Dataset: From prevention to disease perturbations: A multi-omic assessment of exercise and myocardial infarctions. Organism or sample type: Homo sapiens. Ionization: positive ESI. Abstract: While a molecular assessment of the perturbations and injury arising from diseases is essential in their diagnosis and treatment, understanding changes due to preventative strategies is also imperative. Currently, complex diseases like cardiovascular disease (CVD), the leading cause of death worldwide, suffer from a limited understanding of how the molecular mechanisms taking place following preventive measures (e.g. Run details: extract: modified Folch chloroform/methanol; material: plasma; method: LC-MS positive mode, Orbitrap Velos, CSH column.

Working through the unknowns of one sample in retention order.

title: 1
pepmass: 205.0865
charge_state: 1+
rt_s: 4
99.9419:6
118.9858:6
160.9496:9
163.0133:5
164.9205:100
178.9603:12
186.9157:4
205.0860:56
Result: Reads as inorganic or metal-containing ion. A better scan would help confirm this.

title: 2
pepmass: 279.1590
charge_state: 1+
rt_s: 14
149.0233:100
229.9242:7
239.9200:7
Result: Ion C16H23O4+, likely [M+H]+ of C16H22O4; structure open. A better scan would help confirm this.
Fragment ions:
m/z 149.0233 C8H5O3+ loss of C8H18O
Chance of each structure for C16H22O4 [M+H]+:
Dibutyl phthalate, CCCCOC(=O)c1ccccc1C(=O)OCCCC: 0.30
MEHP, CCCCC(CC)COC(=O)c1ccccc1C(=O)O: 0.09
Diisobutyl phthalate, CC(C)COC(=O)c1ccccc1C(=O)OCC(C)C: 0.08
Octyl hydrogen phthalate, CCCCCCCCOC(=O)c1ccccc1C(=O)O: 0.05
other: 0.48

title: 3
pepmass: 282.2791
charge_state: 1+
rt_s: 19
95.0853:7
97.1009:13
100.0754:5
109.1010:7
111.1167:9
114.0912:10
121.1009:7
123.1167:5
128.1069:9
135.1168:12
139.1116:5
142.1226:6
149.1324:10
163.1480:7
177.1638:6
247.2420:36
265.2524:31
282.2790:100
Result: A weak lead: FA 18:1 amide, C18H35NO, [M+H]+.
Fragment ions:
m/z 282.2790 C18H36NO+ precursor
m/z 265.2524 C18H33O+ loss of NH3
m/z 247.2420 C18H31+ loss of H2O + NH3
m/z 149.1324 C11H17+ loss of C7H19NO
m/z 142.1226 C8H16NO+ loss of C10H20
m/z 139.1116 C9H15O+ loss of C9H21N
m/z 135.1168 C10H15+ loss of C8H21NO
m/z 128.1069 C7H14NO+ loss of C11H22
m/z 123.1167 C9H15+ loss of C9H21NO
m/z 121.1009 C9H13+ loss of C9H23NO
m/z 114.0912 C6H12NO+ loss of C12H24
m/z 111.1167 C8H15+ loss of C10H21NO
m/z 109.1010 C8H13+ loss of C10H23NO
m/z 100.0754 C5H10NO+ loss of C13H26
m/z 97.1009 C7H13+ loss of C11H23NO
m/z 95.0853 C7H11+ loss of C11H25NO

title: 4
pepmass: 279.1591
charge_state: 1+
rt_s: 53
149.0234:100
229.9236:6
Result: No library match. Candidate ion formulas, none certain: C16H23O4+ 0.08.

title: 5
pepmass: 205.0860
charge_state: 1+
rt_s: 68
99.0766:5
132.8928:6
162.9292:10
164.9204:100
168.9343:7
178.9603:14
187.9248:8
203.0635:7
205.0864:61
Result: Reads as inorganic or metal-containing ion.

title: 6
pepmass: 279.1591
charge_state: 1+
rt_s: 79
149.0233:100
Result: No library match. Candidate ion formulas, none certain: C16H23O4+ 0.24.

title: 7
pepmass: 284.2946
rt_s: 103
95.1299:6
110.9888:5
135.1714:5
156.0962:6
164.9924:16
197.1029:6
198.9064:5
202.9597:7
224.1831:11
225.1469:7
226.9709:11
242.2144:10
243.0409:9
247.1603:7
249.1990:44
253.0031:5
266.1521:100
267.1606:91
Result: Best ion formula, uncertain: C18H38NO+. Much of the strong signal is not assigned to this ion.

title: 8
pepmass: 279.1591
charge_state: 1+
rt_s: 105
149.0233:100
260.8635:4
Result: Ion C16H23O4+, likely [M+H]+ of C16H22O4; structure open.
Fragment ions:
m/z 149.0233 C8H5O3+ loss of C8H18O
Chance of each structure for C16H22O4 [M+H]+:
Dibutyl phthalate, CCCCOC(=O)c1ccccc1C(=O)OCCCC: 0.30
Diisobutyl phthalate, CC(C)COC(=O)c1ccccc1C(=O)OCC(C)C: 0.08
MEHP, CCCCC(CC)COC(=O)c1ccccc1C(=O)O: 0.05
Octyl hydrogen phthalate, CCCCCCCCOC(=O)c1ccccc1C(=O)O: 0.05
other: 0.52

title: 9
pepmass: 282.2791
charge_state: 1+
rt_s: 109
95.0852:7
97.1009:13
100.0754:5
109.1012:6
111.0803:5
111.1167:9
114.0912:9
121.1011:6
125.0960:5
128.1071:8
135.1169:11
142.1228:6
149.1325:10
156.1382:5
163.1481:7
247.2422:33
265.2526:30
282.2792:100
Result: A weak lead: FA 18:1 amide, C18H35NO, [M+H]+.
Fragment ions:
m/z 282.2792 C18H36NO+ precursor
m/z 265.2526 C18H33O+ loss of NH3
m/z 247.2422 C18H31+ loss of H2O + NH3
m/z 156.1382 C9H18NO+ loss of C9H18
m/z 149.1325 C11H17+ loss of C7H19NO
m/z 142.1228 C8H16NO+ loss of C10H20
m/z 135.1169 C10H15+ loss of C8H21NO
m/z 128.1071 C7H14NO+ loss of C11H22
m/z 125.0960 C8H13O+ loss of C10H23N
m/z 121.1011 C9H13+ loss of C9H23NO
m/z 114.0912 C6H12NO+ loss of C12H24
m/z 111.1167 C8H15+ loss of C10H21NO
m/z 111.0803 C7H11O+ loss of C11H25N
m/z 109.1012 C8H13+ loss of C10H23NO
m/z 100.0754 C5H10NO+ loss of C13H26
m/z 97.1009 C7H13+ loss of C11H23NO
m/z 95.0852 C7H11+ loss of C11H25NO

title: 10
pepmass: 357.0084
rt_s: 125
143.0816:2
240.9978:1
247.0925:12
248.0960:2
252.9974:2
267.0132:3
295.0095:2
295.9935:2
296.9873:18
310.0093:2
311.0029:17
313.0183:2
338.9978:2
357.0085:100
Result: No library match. Formula: undetermined. Precursor loses CH2O2 to 311.0029, C2H4O2 to 296.9873. Fragments with one fitting formula: 143.0816 C6H11N2O2+.

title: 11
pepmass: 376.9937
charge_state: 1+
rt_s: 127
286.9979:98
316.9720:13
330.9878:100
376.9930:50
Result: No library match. Candidate ion formulas, none certain: C13H11Cl2N2O7+ 0.37.

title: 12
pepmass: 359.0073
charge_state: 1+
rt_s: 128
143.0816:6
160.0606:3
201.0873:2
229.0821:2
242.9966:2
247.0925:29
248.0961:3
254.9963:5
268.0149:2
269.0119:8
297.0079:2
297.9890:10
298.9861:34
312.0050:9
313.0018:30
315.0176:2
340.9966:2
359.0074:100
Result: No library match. Formula: undetermined. Precursor loses CH2O2 to 313.0018, C2H4O2 to 298.9861. Fragments with one fitting formula: 143.0816 C6H11N2O2+.

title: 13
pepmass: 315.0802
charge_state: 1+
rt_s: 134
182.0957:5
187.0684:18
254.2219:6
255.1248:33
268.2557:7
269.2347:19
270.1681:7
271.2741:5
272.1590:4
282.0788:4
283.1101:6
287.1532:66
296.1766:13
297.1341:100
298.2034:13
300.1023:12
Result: Best ion formula, uncertain: C10H16N2NaO8+. Another ion of the same compound would help confirm this.

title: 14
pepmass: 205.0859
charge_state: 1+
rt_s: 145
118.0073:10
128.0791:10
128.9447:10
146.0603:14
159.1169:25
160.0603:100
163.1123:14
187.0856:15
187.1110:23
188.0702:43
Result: Best ion formula, uncertain: C12H13O3+. A better scan would help confirm this.

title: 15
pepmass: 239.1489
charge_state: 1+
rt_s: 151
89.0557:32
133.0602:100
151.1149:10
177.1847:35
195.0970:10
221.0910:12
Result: Ion formula C10H23O6+; adduct and structure open. A better scan would help confirm this. Much of the strong signal is not assigned to this ion.

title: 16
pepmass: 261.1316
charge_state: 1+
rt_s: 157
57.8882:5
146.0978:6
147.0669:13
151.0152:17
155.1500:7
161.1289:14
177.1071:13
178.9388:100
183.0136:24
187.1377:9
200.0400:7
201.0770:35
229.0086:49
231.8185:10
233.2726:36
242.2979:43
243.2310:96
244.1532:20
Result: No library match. Formula: undetermined.

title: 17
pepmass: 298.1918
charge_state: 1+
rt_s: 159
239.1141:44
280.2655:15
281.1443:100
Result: Best ion formula, uncertain: C18H24N3O+. A better scan would help confirm this. Much of the strong signal is not assigned to this ion.

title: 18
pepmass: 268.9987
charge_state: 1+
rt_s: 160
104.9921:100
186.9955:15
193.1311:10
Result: Reads as salt cluster ion (C6H9O6Na4+). A better scan would help confirm this.

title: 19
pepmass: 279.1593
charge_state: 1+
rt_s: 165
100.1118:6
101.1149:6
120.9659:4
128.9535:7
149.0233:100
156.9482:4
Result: Best ion formula, uncertain: C16H23O4+. A better scan would help confirm this.
Fragment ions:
m/z 149.0233 C8H5O3+ loss of C8H18O
Chance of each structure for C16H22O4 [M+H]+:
Dibutyl phthalate, CCCCOC(=O)c1ccccc1C(=O)OCCCC: 0.22
Octyl hydrogen phthalate, CCCCCCCCOC(=O)c1ccccc1C(=O)O: 0.04
Diisobutyl phthalate, CC(C)COC(=O)c1ccccc1C(=O)OCC(C)C: 0.03
other: 0.71

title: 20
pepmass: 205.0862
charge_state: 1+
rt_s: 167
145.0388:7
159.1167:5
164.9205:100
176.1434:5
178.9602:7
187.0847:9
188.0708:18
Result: Best ion formula, uncertain: C12H13O3+. A better scan would help confirm this.

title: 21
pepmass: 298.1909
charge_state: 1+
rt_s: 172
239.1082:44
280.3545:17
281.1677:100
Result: Ion formula C18H24N3O+; adduct and structure open. A better scan would help confirm this.

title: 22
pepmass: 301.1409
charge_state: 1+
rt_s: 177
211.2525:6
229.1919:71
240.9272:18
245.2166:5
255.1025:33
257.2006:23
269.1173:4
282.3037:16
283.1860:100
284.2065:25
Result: Ion formula C16H22NaO4+; adduct and structure open. Another ion of the same compound would help confirm this.

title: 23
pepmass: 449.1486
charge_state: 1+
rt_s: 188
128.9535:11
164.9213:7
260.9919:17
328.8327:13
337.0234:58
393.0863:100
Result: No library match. Candidate ion formulas, none certain: C20H25N4O6S+ 0.10. Precursor loses C4H8 to 393.0863.

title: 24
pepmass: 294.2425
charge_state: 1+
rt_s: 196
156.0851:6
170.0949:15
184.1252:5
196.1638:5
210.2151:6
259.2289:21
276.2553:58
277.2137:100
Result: Best ion formula, uncertain: C18H32NO2+.

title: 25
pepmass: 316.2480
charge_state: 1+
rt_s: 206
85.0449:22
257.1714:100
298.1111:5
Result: Best ion formula, uncertain: C17H34NO4+. Much of the strong signal is not assigned to this ion.
